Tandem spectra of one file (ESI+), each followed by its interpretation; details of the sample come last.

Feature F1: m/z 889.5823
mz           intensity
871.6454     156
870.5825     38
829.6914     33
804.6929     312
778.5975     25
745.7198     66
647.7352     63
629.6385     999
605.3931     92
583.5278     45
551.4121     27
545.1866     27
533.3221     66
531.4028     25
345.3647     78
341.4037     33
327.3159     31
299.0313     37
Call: Ion formula probably C47H86O13P+. This scan alone may not settle the call. Much of the strong signal is not assigned to this ion. Elutes at 1081 s.

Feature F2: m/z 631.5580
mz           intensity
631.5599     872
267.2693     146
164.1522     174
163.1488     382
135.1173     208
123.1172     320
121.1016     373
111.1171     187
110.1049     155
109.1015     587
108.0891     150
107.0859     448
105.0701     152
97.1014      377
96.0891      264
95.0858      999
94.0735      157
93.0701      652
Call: Fragments with one fitting formula: 163.1488 C12H19+, 135.1173 C10H15+, 123.1172 C9H15+, 121.1016 C9H13+, 111.1171 C8H15+, 109.1015 C8H13+, 107.0859 C8H11+, 105.0701 C8H9+, 97.1014 C7H13+, 95.0858 C7H11+, 93.0701 C7H9+. Ranked ion formulas (unconfirmed): C43H71N2O+ (score 0.14, explains 76%). Elutes at 1085 s.

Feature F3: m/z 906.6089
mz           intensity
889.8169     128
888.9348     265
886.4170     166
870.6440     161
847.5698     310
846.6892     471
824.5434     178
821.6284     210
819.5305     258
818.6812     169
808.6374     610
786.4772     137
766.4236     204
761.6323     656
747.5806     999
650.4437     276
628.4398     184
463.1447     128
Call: Ion formula probably C47H89NO13P+. This scan alone may not settle the call. Elutes at 1094 s.

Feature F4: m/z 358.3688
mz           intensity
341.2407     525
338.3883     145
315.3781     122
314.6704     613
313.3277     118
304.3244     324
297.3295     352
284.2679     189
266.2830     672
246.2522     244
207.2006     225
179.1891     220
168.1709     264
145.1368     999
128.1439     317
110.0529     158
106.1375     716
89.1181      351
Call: Ion formula probably C22H48NO2+. Elutes at 1094 s.

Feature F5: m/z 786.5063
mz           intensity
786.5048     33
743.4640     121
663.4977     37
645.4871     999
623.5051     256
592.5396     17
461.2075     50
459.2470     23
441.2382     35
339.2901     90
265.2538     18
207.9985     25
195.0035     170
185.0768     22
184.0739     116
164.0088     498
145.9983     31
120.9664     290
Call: Ion formula probably C43H74NNaO8P+. Likely class: Glycerophospholipids. Estimated probability 0.80. Elutes at 1094 s.
Peak formulas, by exact mass: m/z 164.0088 C2H8NNaO4P+; m/z 195.0035 C3H9NaO6P+; m/z 339.2901 C21H39O3+; m/z 461.2075 C23H35NaO6P+; m/z 645.4871 C41H66NaO4+ loss of C2H8NO4P; m/z 743.4640 C41H69NaO8P+ loss of C2H5N; m/z 786.5048 C43H74NNaO8P+ (precursor)

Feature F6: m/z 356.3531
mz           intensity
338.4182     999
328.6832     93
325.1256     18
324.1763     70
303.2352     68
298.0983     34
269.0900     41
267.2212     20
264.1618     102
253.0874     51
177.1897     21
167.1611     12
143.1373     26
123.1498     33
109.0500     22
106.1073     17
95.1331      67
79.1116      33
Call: The ion is C22H46NO2+. Much of the strong signal is not assigned to this ion. Elutes at 1096 s.

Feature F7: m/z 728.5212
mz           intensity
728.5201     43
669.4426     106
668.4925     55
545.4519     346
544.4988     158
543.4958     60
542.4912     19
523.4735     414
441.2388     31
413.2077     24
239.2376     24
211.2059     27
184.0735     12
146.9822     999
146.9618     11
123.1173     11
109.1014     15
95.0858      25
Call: Ion C38H76NNaO8P+, likely [M+Na]+ of C38H76NO8P; structure open. Likely class: Glycerophospholipids. Estimated probability 0.89. Elutes at 1109 s.
Peak formulas, by exact mass: m/z 146.9822 C2H5NaO4P+; m/z 523.4735 C33H63O4+; m/z 728.5201 C38H76NNaO8P+ (precursor)

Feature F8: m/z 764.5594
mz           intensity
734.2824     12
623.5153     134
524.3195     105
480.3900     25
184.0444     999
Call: Ion formula probably C44H79NO7P+. This scan alone may not settle the call. Estimated probability 0.72. Elutes at 1113 s.

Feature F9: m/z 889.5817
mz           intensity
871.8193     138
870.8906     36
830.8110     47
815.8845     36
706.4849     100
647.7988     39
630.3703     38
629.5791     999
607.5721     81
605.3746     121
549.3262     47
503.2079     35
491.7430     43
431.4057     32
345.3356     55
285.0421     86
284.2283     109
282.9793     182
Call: A weak lead: PI 38:3, C47H85O13P, [M+H]+. This scan alone may not settle the call. Estimated probability 0.69. Elutes at 1120 s.

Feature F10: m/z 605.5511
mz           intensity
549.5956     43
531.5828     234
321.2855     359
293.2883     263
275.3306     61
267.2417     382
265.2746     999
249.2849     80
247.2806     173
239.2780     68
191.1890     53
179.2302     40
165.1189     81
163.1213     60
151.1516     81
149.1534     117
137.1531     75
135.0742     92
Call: Ion formula probably C39H73O4+. This scan alone may not settle the call. Much of the strong signal is not assigned to this ion. Elutes at 1124 s.

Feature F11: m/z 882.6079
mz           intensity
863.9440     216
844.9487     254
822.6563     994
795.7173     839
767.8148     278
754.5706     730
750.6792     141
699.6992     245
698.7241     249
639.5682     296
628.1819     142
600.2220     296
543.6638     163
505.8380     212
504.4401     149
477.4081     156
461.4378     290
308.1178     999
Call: Ion formula probably C45H89NO13P+. This ion alone may not settle the call. Elutes at 1128 s.

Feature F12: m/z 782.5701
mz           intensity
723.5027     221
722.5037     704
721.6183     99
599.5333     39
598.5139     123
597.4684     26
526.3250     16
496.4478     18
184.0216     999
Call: Ion formula probably C44H81NO8P+. This scan alone may not settle the call. Elutes at 1130 s.

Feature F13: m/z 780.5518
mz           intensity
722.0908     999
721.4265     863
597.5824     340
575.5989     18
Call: The ion is C42H80NNaO8P+. This scan alone may not settle the call. Much of the strong signal is not assigned to this ion. Elutes at 1131 s.

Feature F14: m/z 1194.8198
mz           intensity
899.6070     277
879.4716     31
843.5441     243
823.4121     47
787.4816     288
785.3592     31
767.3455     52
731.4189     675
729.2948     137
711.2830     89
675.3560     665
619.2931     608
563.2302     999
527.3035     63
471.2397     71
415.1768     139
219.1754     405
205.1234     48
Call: Ion formula probably C73H112NO12+. Estimated probability 0.35. Elutes at 1137 s.
Peak formulas, by exact mass: m/z 205.1234 C13H17O2+; m/z 219.1754 C15H23O+; m/z 415.1768 C23H27O7+; m/z 471.2397 C27H35O7+; m/z 675.3560 C40H51O9+; m/z 729.2948 C41H45O12+; m/z 731.4189 C44H59O9+; m/z 787.4816 C48H67O9+; m/z 843.5441 C52H75O9+; m/z 899.6070 C56H83O9+

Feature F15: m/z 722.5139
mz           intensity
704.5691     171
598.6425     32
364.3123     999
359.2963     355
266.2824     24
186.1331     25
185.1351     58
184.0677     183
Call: Ion formula probably C41H73NO7P+. This scan alone may not settle the call. Estimated probability 0.72. Elutes at 1141 s.
Peak formulas, by exact mass: m/z 359.2963 C24H39O2+

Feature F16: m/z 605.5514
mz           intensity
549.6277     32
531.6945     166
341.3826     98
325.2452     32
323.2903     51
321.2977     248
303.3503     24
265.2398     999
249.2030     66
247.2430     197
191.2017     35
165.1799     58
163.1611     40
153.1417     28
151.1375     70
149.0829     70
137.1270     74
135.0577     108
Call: Ion formula probably C39H73O4+. Much of the strong signal is not assigned to this ion. Elutes at 1151 s.

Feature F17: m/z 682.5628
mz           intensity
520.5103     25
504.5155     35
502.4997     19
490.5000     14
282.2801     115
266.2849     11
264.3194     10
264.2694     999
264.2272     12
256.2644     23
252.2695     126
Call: Likely the lipid HexCer 34:1;O2 (C40H77NO8, [M+H-H2O]+). Estimated probability 0.81. Elutes at 1152 s.
Peak formulas, by exact mass: m/z 252.2695 C17H34N+; m/z 264.2694 C18H34N+; m/z 282.2801 C18H36NO+

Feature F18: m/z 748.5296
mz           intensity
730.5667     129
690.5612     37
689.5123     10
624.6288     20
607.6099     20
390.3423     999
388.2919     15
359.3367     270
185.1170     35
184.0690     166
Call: The ion is C43H75NO7P+. Likely class: Glycerophospholipids. This scan alone may not settle the call. Estimated probability 0.95. Elutes at 1152 s.

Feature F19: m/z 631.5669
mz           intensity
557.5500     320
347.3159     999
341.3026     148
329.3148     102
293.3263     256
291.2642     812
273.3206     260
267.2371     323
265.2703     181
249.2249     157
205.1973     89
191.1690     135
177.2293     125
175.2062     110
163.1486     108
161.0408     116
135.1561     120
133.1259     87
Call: Ion formula probably C41H75O4+. Much of the strong signal is not assigned to this ion. Elutes at 1152 s.

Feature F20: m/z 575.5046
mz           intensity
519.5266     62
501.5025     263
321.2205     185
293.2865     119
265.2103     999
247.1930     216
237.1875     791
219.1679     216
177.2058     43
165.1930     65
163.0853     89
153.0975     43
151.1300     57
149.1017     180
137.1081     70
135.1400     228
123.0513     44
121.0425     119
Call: Ion formula probably C37H67O4+. This scan alone may not settle the call. Much of the strong signal is not assigned to this ion. Elutes at 1157 s.

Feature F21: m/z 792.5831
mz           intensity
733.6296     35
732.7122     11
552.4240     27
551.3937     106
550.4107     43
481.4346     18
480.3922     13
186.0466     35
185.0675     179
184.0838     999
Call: Ion formula probably C46H81NO7P+. What was isolated is the M+2 isotope of that ion. Elutes at 1159 s.

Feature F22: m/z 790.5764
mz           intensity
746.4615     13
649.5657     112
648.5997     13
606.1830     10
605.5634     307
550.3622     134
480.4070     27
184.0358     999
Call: Ion formula probably C46H81NO7P+. This scan alone may not settle the call. Elutes at 1162 s.

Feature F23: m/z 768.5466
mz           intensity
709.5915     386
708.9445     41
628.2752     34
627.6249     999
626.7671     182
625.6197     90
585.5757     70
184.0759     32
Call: Ion formula probably C43H77NO8P+. What was isolated is the M+2 isotope of that ion. Elutes at 1169 s.

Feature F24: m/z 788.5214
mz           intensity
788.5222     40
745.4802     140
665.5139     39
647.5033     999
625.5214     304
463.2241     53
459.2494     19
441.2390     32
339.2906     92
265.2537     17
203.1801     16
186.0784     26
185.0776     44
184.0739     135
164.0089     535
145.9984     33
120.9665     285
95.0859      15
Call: Ion formula probably C43H76NNaO8P+. Likely class: Glycerophospholipids. Estimated probability 0.84. Elutes at 1169 s.
Peak formulas, by exact mass: m/z 164.0089 C2H8NNaO4P+; m/z 339.2906 C21H39O3+; m/z 463.2241 C23H37NaO6P+; m/z 625.5214 C41H69O4+ loss of C2H7NNaO4P; m/z 745.4802 C41H71NaO8P+ loss of C2H5N; m/z 788.5222 C43H76NNaO8P+ (precursor)

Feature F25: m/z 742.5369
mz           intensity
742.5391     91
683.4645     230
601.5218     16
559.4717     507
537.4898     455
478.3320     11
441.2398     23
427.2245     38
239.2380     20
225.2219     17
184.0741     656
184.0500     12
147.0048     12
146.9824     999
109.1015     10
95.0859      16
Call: Likely the lipid PC 31:0 (C39H78NO8P, [M+Na]+). Estimated probability 0.82. Elutes at 1170 s.
Peak formulas, by exact mass: m/z 146.9824 C2H5NaO4P+; m/z 537.4898 C34H65O4+; m/z 559.4717 C34H64NaO4+ loss of C5H14NO4P; m/z 683.4645 C36H69NaO8P+ loss of C3H9N; m/z 742.5391 C39H78NNaO8P+ (precursor)

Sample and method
Sample origin: Homo sapiens
Acquired on: LTQ Orbitrap Velos
Preparation in this study: Bligh-Dyer chloroform/methanol/water extraction with internal standards; reverse-phase CSH C18 LC-MS/MS on Velos Orbitrap, positive mode, 34 min gradient.
Study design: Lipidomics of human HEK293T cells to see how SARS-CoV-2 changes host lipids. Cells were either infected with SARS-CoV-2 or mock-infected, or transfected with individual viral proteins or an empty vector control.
Strain: HEK293T
Time: 48 h
Material: cells
Dataset: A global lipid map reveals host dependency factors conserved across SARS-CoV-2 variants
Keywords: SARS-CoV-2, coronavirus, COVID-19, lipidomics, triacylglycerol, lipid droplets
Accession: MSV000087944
